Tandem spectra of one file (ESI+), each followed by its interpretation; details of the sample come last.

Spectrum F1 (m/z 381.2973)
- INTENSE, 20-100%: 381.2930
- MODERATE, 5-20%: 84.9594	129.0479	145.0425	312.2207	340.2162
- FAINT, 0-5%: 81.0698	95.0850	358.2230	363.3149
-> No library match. Formula: undetermined. Low-mass fragments fit 95.0850 C7H11+, 81.0698 C6H9+. RT = 7.6 min

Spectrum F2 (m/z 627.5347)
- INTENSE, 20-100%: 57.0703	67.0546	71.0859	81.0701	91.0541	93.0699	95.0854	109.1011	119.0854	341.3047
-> Best ion formula, uncertain: C41H71O4+. RT = 7.6 min.
Fragment ions: m/z 57.0703 C4H9+ | m/z 67.0546 C5H7+ | m/z 71.0859 C5H11+ | m/z 81.0701 C6H9+ | m/z 91.0541 C7H7+ | m/z 93.0699 C7H9+ | m/z 95.0854 C7H11+ | m/z 109.1011 C8H13+ | m/z 119.0854 C9H11+ | m/z 341.3047 C21H41O3+

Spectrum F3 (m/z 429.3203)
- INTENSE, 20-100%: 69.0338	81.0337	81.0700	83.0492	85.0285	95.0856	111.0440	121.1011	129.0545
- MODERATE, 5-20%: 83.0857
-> Tentatively Sorbitan monooleate, CCCCCCCCC=CCCCCCCCC(=O)OCC(O)C1OCC(O)C1O or a related isomer (C24H44O6, [M+H]+). RT = 7.6 min.
Possible structures for C24H44O6 [M+H]+ (probability): Sorbitan monooleate, CCCCCCCCC=CCCCCCCCC(=O)OCC(O)C1OCC(O)C1O, p=50% | CCCCCCCCC=CCCCCCCCC(=O)OC(CO)C1OCC(O)C1O, p=5% | other, p=45%
Fragment ions: m/z 69.0338 C4H5O+ | m/z 81.0337 C5H5O+ | m/z 81.0700 C6H9+ | m/z 83.0492 C5H7O+ | m/z 83.0857 C6H11+ | m/z 85.0285 C4H5O2+ | m/z 95.0856 C7H11+ | m/z 111.0440 C6H7O2+ | m/z 121.1011 C9H13+ | m/z 129.0545 C6H9O3+

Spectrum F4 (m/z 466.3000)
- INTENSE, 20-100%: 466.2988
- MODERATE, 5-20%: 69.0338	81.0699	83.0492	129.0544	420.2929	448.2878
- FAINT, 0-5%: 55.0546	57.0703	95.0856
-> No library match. Candidate ion formulas, none certain: C26H44NO4S+, score 0.13. Low-mass fragments fit 129.0544 C6H9O3+, 95.0856 C7H11+, 83.0492 C5H7O+, 81.0699 C6H9+, 69.0338 C4H5O+, 57.0703 C4H9+, 55.0546 C4H7+. RT = 7.6 min

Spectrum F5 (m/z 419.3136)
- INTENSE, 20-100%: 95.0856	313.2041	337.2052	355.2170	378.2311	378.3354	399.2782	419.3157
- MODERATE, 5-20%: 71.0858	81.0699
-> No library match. Formula: undetermined. Low-mass fragments fit 95.0856 C7H11+, 81.0699 C6H9+, 71.0858 C5H11+. RT = 7.7 min

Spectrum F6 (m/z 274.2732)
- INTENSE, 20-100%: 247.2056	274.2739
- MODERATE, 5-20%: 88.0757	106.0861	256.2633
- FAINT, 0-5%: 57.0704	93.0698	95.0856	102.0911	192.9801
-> The ion is C16H36NO2+. Class: Fatty Acyls. RT = 7.7 min.
Fragment ions: m/z 57.0704 C4H9+ | m/z 93.0698 C7H9+ | m/z 95.0856 C7H11+ | m/z 256.2633 C16H34NO+ (loss of H2O) | m/z 274.2739 C16H36NO2+ (precursor)

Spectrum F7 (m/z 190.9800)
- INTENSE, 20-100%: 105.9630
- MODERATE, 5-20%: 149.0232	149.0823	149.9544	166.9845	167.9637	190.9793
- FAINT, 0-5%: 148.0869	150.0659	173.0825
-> Reads as inorganic or metal-containing ion. RT = 7.7 min

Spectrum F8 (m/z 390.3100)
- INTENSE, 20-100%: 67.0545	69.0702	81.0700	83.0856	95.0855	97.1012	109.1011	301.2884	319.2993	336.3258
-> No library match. Formula: undetermined. Low-mass fragments fit 109.1011 C8H13+, 97.1012 C7H13+, 95.0855 C7H11+, 83.0856 C6H11+, 81.0700 C6H9+, 69.0702 C5H9+, 67.0545 C5H7+. RT = 7.7 min

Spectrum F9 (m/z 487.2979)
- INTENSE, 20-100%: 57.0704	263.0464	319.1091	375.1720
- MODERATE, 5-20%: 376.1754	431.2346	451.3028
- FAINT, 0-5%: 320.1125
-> Tentatively CC(C)(C)c1cc2c(c(C(C)(C)C)c1)OP(=O)(O)Oc1c(cc(C(C)(C)C)cc1C(C)(C)C)C2 (C29H43O4P, [M+H]+). Class: Organic phosphoric acids and derivatives. RT = 7.7 min.
Possible structures for C29H43O4P [M+H]+ (probability): CC(C)(C)c1cc2c(c(C(C)(C)C)c1)OP(=O)(O)Oc1c(cc(C(C)(C)C)cc1C(C)(C)C)C2, p=53% | CC(C)(C)c1ccc2c(C(C)(C)C)c1Cc1c(C(C)(C)C)ccc(c1C(C)(C)C)OP(=O)(O)O2, p=4% | COP1(=O)Oc2c(cc(C(C)(C)C)cc2C(C)(C)C)-c2cc(C(C)(C)C)cc(C(C)(C)C)c2O1, p=4% | CC(C)(C)c1cc2c(c(C(C)(C)C)c1)Cc1c(cc(C(C)(C)C)cc1C(C)(C)C)OP(=O)(O)O2, p=4% | other, p=35%
Fragment ions: m/z 57.0704 C4H9+ | m/z 263.0464 C13H12O4P+ | m/z 319.1091 C17H20O4P+ | m/z 375.1720 C21H28O4P+ | m/z 431.2346 C25H36O4P+ (loss of C4H8)

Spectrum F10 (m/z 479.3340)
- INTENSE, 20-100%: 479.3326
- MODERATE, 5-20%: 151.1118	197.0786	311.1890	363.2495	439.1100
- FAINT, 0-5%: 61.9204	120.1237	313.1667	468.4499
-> Best ion formula, uncertain: C26H48NaO6+. RT = 7.7 min.
Fragment ions: m/z 151.1118 C10H15O+ | m/z 197.0786 C8H14NaO4+ | m/z 363.2495 C20H36NaO4+ | m/z 479.3326 C26H48NaO6+ (precursor)

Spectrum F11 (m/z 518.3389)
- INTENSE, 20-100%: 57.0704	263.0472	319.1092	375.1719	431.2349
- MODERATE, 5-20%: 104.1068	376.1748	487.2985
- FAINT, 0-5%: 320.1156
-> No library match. Candidate ion formulas, none certain: C30H49NO4P+, score 0.38. Precursor loses CH5N to 487.2985. Low-mass fragments fit 104.1068 C5H14NO+, 57.0704 C4H9+. RT = 7.7 min

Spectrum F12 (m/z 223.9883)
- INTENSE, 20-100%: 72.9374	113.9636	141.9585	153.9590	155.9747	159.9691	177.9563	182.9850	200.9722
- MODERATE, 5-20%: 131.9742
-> Reads as inorganic or metal-containing ion. RT = 7.7 min

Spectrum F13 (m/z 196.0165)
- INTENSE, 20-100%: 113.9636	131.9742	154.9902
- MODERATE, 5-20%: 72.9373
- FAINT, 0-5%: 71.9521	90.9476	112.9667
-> Reads as inorganic or metal-containing ion. RT = 7.7 min

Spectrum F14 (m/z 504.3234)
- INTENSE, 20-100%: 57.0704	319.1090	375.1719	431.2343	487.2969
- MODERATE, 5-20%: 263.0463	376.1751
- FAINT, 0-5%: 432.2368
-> Tentatively CC(C)(C)c1cc2c(c(C(C)(C)C)c1)OP(=O)(O)Oc1c(cc(C(C)(C)C)cc1C(C)(C)C)C2 (C29H43O4P, [M+NH4]+). RT = 7.7 min.
Possible structures for C29H43O4P [M+NH4]+ (probability): CC(C)(C)c1cc2c(c(C(C)(C)C)c1)OP(=O)(O)Oc1c(cc(C(C)(C)C)cc1C(C)(C)C)C2, p=62% | other, p=38%
Fragment ions: m/z 57.0704 C4H9+ | m/z 263.0463 C13H12O4P+ | m/z 319.1090 C17H20O4P+ | m/z 375.1719 C21H28O4P+ | m/z 431.2343 C25H36O4P+ (loss of C4H11N) | m/z 487.2969 C29H44O4P+ (loss of NH3)

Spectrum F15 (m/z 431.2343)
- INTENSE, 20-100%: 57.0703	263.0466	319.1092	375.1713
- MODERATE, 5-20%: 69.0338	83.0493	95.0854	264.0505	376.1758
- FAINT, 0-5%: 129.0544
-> Likely formula C25H35O4P ([M+H]+, ion C25H36O4P+). RT = 7.7 min.
Fragment ions: m/z 57.0703 C4H9+ | m/z 69.0338 C4H5O+ | m/z 83.0493 C5H7O+ | m/z 95.0854 C7H11+ | m/z 263.0466 C13H12O4P+ | m/z 319.1092 C17H20O4P+ | m/z 375.1713 C21H28O4P+ (loss of C4H8)

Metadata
Sample origin: Mus musculus
Mass spectrometer: Q Exactive
Preparation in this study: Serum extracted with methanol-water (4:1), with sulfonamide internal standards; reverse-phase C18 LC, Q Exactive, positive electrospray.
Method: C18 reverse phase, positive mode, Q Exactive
Strain: C57BL/6N
Material: serum
Treatment: sleep deprivation
Extract: methanol-water (4:1)
Dataset: ONR Primary - plasma
Keywords: sleep, GNPS, plasma, metabolomics
